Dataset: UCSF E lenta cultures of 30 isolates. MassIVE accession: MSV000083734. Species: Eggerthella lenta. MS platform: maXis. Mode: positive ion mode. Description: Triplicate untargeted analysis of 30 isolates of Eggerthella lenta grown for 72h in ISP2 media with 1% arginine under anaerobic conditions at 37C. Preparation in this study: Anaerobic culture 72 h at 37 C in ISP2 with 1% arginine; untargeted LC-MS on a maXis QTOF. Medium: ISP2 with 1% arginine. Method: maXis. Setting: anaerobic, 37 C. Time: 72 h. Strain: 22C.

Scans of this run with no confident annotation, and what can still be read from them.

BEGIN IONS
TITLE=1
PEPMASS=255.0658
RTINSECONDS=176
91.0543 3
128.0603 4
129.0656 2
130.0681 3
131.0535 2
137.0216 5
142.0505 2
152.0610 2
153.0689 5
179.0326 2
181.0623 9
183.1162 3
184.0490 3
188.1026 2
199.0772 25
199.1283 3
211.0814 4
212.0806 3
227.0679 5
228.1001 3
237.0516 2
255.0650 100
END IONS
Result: Composition C15H11O4+; not identified further.

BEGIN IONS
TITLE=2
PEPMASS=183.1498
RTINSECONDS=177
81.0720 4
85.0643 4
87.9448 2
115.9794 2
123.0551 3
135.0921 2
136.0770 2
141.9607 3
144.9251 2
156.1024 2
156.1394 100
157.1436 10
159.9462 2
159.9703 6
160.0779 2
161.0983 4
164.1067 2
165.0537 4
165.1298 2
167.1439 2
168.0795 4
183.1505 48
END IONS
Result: C10H19N2O+; most likely C10H18N2O as [M+H]+. No structure assigned. A better scan would help confirm this.
Fragment ions: 183.1505 = precursor; 156.1394 = C9H18NO+

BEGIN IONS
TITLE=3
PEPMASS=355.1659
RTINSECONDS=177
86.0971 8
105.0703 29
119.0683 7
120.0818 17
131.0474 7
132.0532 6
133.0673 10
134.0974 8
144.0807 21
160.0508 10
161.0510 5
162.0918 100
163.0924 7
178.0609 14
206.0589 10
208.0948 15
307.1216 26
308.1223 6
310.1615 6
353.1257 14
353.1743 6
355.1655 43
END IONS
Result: C20H23N2O4+; most likely C20H22N2O4 as [M+H]+. No structure assigned.
Fragment ions: 355.1655 = precursor; 307.1216 = C19H17NO3+•; 162.0918 = C10H12NO+; 144.0807 = C10H10N+; 134.0974 = C9H12N+; 120.0818 = C8H10N+; 105.0703 = C8H9+; 86.0971 = C5H12N+
Possible structures for C20H22N2O4 [M+H]+ (probability): CC(=O)NC(Cc1ccccc1)C(=O)NC(Cc1ccccc1)C(=O)O (0.14); none of these (0.86)

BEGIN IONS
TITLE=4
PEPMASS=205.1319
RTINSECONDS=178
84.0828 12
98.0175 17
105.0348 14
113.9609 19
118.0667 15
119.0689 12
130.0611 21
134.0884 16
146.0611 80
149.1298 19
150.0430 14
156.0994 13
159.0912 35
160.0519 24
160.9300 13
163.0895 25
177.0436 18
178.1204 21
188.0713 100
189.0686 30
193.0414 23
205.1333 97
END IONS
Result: Losses from the precursor: HCN to 178.1204. Fragments with one fitting formula: 159.0912 C10H11N2+. Commonly read as 159.0912 (tryptophan immonium), though other structures fit.

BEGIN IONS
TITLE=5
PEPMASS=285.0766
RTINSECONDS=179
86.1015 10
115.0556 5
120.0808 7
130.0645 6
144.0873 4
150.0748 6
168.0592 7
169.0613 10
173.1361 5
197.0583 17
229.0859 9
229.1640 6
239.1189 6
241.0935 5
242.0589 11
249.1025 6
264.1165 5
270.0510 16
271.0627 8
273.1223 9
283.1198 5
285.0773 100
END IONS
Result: Fragments with one fitting formula: 120.0808 C8H10N+. Commonly read as 120.0808 (phenylalanine immonium), though other structures fit.

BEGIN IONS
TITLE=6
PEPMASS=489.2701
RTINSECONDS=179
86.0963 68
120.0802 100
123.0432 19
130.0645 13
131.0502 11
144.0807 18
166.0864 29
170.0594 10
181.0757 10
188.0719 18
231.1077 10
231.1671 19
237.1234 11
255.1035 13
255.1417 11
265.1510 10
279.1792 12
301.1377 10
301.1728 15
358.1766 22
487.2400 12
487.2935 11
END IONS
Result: Ion formula probably C25H37N4O6+. A better scan would help confirm this.
Fragment ions: 358.1766 = C19H24N3O4+; 265.1510 = C9H21N4O5+; 255.1035 = C16H15O3+; 237.1234 = C12H17N2O3+; 231.1077 = C8H15N4O4+; 188.0719 = C11H10NO2+; 181.0757 = C12H9N2+; 166.0864 = C9H12NO2+; 144.0807 = C10H10N+; 131.0502 = C9H7O+; 130.0645 = C9H8N+; 123.0432 = C5H5N3O+•; 120.0802 = C8H10N+; 86.0963 = C5H12N+

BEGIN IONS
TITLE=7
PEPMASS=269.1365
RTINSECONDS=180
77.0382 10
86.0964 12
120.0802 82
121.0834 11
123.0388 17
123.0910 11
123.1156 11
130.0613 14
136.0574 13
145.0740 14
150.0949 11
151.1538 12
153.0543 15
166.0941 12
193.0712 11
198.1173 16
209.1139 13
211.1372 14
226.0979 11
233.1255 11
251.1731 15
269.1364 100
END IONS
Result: Fragments with one fitting formula: 120.0802 C8H10N+, 86.0964 C5H12N+, 77.0382 C6H5+. Commonly read as 120.0802 (phenylalanine immonium), though other structures fit.

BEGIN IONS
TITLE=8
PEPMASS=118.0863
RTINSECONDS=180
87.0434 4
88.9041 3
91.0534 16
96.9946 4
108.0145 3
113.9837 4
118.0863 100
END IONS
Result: Ion formula probably C5H12NO2+.

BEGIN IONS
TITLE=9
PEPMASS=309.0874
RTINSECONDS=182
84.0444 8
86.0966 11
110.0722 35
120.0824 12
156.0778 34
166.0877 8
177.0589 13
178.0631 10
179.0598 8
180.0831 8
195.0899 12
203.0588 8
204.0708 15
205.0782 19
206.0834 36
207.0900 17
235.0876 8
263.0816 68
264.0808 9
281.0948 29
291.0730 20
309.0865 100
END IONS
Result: C17H13N2O4+; most likely C17H12N2O4 as [M+H]+. No structure assigned.

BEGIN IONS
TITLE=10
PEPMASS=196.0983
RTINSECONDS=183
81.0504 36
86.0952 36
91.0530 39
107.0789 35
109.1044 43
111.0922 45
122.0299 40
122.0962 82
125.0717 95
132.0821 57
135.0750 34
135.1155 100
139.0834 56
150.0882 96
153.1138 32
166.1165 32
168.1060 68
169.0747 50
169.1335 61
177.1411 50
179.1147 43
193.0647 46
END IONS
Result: Composition C10H14NO3+; not identified further. A better scan would help confirm this. Some main peaks are unassigned, so the spectrum may be mixed.

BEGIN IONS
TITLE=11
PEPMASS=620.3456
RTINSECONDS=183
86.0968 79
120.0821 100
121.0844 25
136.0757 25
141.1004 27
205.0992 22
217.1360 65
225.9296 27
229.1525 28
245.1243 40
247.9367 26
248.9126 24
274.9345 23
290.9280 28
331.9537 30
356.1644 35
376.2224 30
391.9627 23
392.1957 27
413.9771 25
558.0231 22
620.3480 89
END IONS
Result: Fragments with one fitting formula: 86.0968 C5H12N+. Commonly read as 86.0968 (leucine or isoleucine immonium), though other structures fit.

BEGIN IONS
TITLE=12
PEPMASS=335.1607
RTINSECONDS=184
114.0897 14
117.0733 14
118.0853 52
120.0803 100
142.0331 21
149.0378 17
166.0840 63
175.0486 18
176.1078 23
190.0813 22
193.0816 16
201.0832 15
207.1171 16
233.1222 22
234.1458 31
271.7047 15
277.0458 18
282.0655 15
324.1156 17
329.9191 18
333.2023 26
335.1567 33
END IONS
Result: Ion formula probably C17H23N2O5+.

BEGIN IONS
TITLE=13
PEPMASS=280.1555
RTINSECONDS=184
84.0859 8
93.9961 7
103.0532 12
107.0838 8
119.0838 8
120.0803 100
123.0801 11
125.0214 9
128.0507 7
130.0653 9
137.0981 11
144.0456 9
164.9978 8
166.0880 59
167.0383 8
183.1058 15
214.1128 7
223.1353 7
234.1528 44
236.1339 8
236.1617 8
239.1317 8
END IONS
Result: Composition C15H22NO4+; not identified further.

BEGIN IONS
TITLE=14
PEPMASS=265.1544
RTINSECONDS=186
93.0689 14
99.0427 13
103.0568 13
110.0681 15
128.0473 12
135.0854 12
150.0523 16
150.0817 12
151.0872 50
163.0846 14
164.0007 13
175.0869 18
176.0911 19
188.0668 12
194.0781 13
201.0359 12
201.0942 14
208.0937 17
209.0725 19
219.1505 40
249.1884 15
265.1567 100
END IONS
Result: Ion formula probably C14H21N2O3+. A better scan would help confirm this.

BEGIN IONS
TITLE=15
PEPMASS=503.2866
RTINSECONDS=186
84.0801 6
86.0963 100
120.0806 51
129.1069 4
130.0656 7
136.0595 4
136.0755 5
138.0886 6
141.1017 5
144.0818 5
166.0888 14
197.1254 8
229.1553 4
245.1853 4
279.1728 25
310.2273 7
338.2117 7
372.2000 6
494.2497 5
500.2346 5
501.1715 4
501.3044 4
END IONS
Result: Ion formula probably C26H39N4O6+. A better scan would help confirm this.
Fragment ions: 338.2117 = C22H28NO2+; 310.2273 = C20H28N3+; 279.1728 = C18H21N3+•; 245.1853 = C12H25N2O3+; 229.1553 = C11H21N2O3+; 197.1254 = C5H17N4O4+; 144.0818 = C10H10N+; 141.1017 = C7H13N2O+; 136.0755 = C8H10NO+; 130.0656 = C9H8N+; 120.0806 = C8H10N+; 86.0963 = C5H12N+; 84.0801 = C5H10N+

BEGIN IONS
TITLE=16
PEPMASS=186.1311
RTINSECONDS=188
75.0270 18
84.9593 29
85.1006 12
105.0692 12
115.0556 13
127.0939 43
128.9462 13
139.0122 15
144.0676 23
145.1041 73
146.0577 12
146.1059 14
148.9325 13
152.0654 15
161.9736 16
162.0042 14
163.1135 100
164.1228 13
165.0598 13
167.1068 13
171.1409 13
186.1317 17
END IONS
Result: Fragments with one fitting formula: 85.1006 C6H13+.

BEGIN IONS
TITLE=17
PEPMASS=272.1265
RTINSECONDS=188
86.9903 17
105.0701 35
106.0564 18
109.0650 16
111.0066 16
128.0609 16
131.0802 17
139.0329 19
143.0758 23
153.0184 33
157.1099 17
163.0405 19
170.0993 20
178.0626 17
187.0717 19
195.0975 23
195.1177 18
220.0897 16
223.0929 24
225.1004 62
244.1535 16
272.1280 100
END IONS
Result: Composition C14H19NNaO3+; not identified further. This ion alone may not settle the call.

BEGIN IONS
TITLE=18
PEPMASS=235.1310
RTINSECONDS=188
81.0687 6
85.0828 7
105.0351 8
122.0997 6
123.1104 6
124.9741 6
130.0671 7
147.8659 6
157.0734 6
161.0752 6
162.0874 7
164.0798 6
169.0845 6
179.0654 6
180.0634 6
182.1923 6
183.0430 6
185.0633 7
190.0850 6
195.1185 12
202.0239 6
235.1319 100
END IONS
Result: Ion formula probably C12H20NaO3+. This ion alone may not settle the call.

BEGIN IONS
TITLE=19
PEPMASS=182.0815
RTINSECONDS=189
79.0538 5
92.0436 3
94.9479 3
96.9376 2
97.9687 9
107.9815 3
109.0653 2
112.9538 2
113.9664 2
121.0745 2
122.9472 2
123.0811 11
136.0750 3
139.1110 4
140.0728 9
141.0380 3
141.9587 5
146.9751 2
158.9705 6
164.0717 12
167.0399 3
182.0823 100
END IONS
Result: Composition C9H12NO3+; not identified further.

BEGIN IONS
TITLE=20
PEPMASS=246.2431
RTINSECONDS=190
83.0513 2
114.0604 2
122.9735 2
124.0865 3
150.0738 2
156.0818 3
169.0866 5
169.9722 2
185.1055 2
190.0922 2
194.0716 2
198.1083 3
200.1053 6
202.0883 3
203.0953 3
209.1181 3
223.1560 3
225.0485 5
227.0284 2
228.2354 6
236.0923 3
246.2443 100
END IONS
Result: Ion formula probably C14H32NO2+.

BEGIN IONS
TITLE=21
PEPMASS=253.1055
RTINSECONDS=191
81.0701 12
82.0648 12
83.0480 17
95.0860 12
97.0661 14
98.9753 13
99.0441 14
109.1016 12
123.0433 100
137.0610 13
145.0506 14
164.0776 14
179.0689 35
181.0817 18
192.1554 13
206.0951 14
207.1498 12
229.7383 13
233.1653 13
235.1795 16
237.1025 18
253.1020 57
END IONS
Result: Fragments with one fitting formula: 109.1016 C8H13+, 95.0860 C7H11+, 82.0648 C5H8N+, 81.0701 C6H9+.

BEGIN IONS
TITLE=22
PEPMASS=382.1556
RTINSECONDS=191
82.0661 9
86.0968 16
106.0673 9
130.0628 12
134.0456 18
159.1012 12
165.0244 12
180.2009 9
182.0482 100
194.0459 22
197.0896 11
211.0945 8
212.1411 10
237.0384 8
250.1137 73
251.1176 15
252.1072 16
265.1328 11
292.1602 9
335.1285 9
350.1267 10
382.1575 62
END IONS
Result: C16H24N5O4S+; most likely C16H23N5O4S as [M+H]+. No structure assigned.
Fragment ions: 382.1575 = precursor; 350.1267 = C15H20N5O3S+; 292.1602 = C14H22N5S+; 252.1072 = C13H18NO2S+; 182.0482 = C5H12NO4S+; 165.0244 = C8H7NOS+•; 159.1012 = C8H15O3+; 86.0968 = C5H12N+; 82.0661 = C5H8N+
Possible structures for C16H23N5O4S [M+H]+ (probability): CSc1nc(NCC=C(C)C)c2ncn(C3OC(CO)C(O)C3O)c2n1 (0.48); C=C(C)CCNc1nc(SC)nc2c1ncn2C1OC(CO)C(O)C1O (0.05); CSc1nc(NC=CC(C)C)c2ncn(C3OC(CO)C(O)C3O)c2n1 (0.03); none of these (0.44)
